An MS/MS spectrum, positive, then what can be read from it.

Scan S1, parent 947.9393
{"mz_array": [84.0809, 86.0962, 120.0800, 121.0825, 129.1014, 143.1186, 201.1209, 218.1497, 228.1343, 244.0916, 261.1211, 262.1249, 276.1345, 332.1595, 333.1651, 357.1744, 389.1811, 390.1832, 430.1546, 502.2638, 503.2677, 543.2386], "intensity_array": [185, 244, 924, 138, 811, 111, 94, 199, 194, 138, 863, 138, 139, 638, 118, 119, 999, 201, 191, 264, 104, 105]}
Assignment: Fragments with one fitting formula: 86.0962 C5H12N+, 84.0809 C5H10N+. Formula: undetermined. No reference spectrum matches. It comes off at 311 s.

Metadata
Source given for the study: food metagenome
MS platform: maXis
Preparation in this study: Global FoodOmics ethanol extraction; C18 reversed-phase UHPLC; Bruker maXis Impact QTOF, positive polarity data-dependent LC-MS/MS.
Setting: food
Extract: ethanol
Food type: Catfish_cooked_NS_as_to_cooking_method
Material: african catfish
Method: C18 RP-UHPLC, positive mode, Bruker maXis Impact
Dataset: GFOP - Food subset - Ion Identity Networking
Tags: GFOP, Food, FoodOmics, untargeted metabolomics
